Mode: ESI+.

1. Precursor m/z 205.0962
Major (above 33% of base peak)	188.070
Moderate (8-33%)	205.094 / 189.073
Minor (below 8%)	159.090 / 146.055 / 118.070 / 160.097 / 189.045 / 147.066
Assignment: Ion C11H13N2O2+, likely [M+H]+ of C11H12N2O2; structure open. A better scan would help confirm this. Estimated probability 0.92. tR 47 s.
Ranked candidates for C11H12N2O2 [M+H]+: 2-(1H-indol-3-ylmethylamino)acetic acid, O=C(O)CNCc1c[nH]c2ccccc12: 0.12 | Tryptophan, NC(Cc1c[nH]c2ccccc12)C(=O)O: 0.12 | Isotryptophan, NC(Cc1cc2ccccc2[nH]1)C(=O)O: 0.07 | other: 0.69
Fragment ions: 159.090 C10H11N2+ loss of CH2O2 | 188.070 C11H10NO2+ loss of NH3 | 205.094 precursor

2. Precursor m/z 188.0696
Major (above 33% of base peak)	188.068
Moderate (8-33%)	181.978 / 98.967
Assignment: Ion formula C11H10NO2+; adduct and structure open. A better scan would help confirm this. tR 49 s.

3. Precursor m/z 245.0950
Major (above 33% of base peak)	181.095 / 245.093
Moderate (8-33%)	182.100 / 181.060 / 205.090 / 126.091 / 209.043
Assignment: [M+H]+ of C10H16N2O3S; a weak lead is Cyclo(L-Pro-OMet), C[S+]([O-])CCC1NC(=O)C2CCCN2C1=O or something close to it. Class: Carboxylic acids and derivatives. A better scan would help confirm this. Estimated probability 0.54. tR 49 s.
Ranked candidates for C10H16N2O3S [M+H]+: Cyclo(L-Pro-OMet), C[S+]([O-])CCC1NC(=O)C2CCCN2C1=O: 0.54 | other: 0.46
Fragment ions: 126.091 C7H12NO+ | 181.060 C8H9N2O3+ loss of C2H8S | 181.095 C9H13N2O2+ loss of CH4OS | 205.090 C9H17O3S+ loss of CN2 | 245.093 precursor

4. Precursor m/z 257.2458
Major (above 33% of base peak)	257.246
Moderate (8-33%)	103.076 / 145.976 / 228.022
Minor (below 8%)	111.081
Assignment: Best ion formula, uncertain: C16H33O2+. A better scan would help confirm this. tR 49 s.

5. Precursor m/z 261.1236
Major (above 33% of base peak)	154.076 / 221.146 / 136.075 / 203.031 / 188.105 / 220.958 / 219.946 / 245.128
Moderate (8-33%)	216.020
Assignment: Best ion formula, uncertain: C14H17N2O3+. A better scan would help confirm this. tR 60 s.

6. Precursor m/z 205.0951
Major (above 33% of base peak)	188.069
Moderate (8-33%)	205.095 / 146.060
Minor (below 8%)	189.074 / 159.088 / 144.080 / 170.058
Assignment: Likely Tryptophan, NC(Cc1c[nH]c2ccccc12)C(=O)O (C11H12N2O2, [M+H]+). Class: Indoles and derivatives. Estimated probability 0.83. tR 84 s.
Ranked candidates for C11H12N2O2 [M+H]+: Tryptophan, NC(Cc1c[nH]c2ccccc12)C(=O)O: 0.83 | other: 0.17
Fragment ions: 144.080 C10H10N+ loss of CH3NO2 | 146.060 C9H8NO+ loss of C2H5NO | 188.069 C11H10NO2+ loss of NH3 | 205.095 precursor

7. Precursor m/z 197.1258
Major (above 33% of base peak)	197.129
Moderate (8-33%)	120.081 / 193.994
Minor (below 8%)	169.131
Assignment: Ion formula C10H17N2O2+; adduct and structure open. A better scan would help confirm this. Estimated probability 0.90. tR 102 s.
Ranked candidates for C10H16N2O2 [M+H]+: N-(2-oxoazepan-3-yl)but-2-enamide, CC=CC(=O)NC1CCCCNC1=O: 0.13 | other: 0.87
Fragment ions: 120.081 C8H10N+ loss of C2H7NO2 | 197.129 precursor

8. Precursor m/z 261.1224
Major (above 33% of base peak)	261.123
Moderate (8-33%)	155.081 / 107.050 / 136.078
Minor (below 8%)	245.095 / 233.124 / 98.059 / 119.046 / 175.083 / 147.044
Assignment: [M+H]+ of C14H16N2O3; probably cyclo(tyrosyl-prolyl), O=C1NC(Cc2ccc(O)cc2)C(=O)N2CCCC12 or a near isomer. Class: Carboxylic acids and derivatives. Estimated probability 0.81. tR 107 s.
Ranked candidates for C14H16N2O3 [M+H]+: cyclo(tyrosyl-prolyl), O=C1NC(Cc2ccc(O)cc2)C(=O)N2CCCC12: 0.81 | other: 0.19
Fragment ions: 98.059 C5H8NO+ | 107.050 C7H7O+ | 119.046 C3H7N2O3+ | 147.044 C9H7O2+ | 155.081 C7H11N2O2+ | 261.123 precursor

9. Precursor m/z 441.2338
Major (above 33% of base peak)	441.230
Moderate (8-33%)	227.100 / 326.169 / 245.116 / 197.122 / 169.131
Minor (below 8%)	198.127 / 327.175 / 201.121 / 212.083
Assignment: Ion C20H33N4O7+, likely [M+H]+ of C20H32N4O7; structure open. A better scan would help confirm this. Estimated probability 0.87. tR 111 s.
Fragment ions: 169.131 C9H17N2O+ | 197.122 C5H17N4O4+ | 198.127 C14H16N+ | 201.121 C9H17N2O3+ | 245.116 C15H17O3+ | 326.169 C15H24N3O5+ | 441.230 precursor

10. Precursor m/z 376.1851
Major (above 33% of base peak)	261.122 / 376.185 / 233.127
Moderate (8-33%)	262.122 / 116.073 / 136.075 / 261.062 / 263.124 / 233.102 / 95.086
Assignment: [M+H]+ of C19H25N3O5; a weak lead is Pro-Tyr-Pro, O=C(NC(Cc1ccc(O)cc1)C(=O)N1CCCC1C(=O)O)C1CCCN1 or something close to it. Estimated probability 0.50. tR 115 s.
Ranked candidates for C19H25N3O5 [M+H]+: Pro-Tyr-Pro, O=C(NC(Cc1ccc(O)cc1)C(=O)N1CCCC1C(=O)O)C1CCCN1: 0.34 | NC(Cc1ccc(OC(=O)C2CCCN2)cc1)C(=O)OC(=O)C1CCCN1: 0.18 | Tyr-Pro-Pro, NC(Cc1ccc(O)cc1)C(=O)N1CCCC1C(=O)N1CCCC1C(=O)O: 0.03 | other: 0.45
Fragment ions: 95.086 C7H11+ | 136.075 C8H10NO+ | 233.127 C13H17N2O2+ | 261.122 C14H17N2O3+ | 262.122 C18H16NO+ | 376.185 precursor

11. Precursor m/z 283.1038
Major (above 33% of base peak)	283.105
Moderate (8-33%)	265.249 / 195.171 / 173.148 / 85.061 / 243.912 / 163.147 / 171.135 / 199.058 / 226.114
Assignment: Ion formula C14H16N2NaO3+; adduct and structure open. Another ion of the same compound would help confirm this. tR 117 s.

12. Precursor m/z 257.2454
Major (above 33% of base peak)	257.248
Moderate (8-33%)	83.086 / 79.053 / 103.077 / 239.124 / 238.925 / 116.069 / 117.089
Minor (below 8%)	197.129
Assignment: Best ion formula, uncertain: C16H33O2+. tR 117 s.

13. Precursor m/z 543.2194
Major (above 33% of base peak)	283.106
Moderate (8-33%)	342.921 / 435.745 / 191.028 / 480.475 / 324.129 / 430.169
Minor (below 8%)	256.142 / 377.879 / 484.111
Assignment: Ion formula C28H32N4NaO6+; adduct and structure open. A better scan would help confirm this. Estimated probability 0.95. tR 117 s.
Fragment ions: 324.129 C16H19N3NaO3+ | 430.169 C23H25N3NaO4+

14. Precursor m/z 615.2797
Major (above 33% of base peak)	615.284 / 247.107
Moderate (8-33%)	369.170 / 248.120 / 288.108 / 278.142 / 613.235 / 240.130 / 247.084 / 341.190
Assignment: Ion C26H43N6O9S+, likely [M+H]+ of C26H42N6O9S; structure open. Class: Polypeptides. A better scan would help confirm this. Estimated probability 0.86. tR 122 s.
Ranked candidates for C26H42N6O9S [M+H]+: CSCCC(NC(=O)C1CCCN1C(=O)C(CCC(=O)O)NC(=O)C(CCCCN)NC(=O)C1CCC(=O)N1)C(=O)O (in silico): 0.16 | other: 0.84
Fragment ions: 240.130 C6H18N5O5+ | 247.107 C13H15N2O3+ | 615.284 precursor

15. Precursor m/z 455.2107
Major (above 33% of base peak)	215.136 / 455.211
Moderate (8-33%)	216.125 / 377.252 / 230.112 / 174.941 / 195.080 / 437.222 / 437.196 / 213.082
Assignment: Ion formula C20H31N4O8+; adduct and structure open. A better scan would help confirm this. tR 132 s.

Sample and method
Species: Staphylococcus aureus
MS platform: maXis
Preparation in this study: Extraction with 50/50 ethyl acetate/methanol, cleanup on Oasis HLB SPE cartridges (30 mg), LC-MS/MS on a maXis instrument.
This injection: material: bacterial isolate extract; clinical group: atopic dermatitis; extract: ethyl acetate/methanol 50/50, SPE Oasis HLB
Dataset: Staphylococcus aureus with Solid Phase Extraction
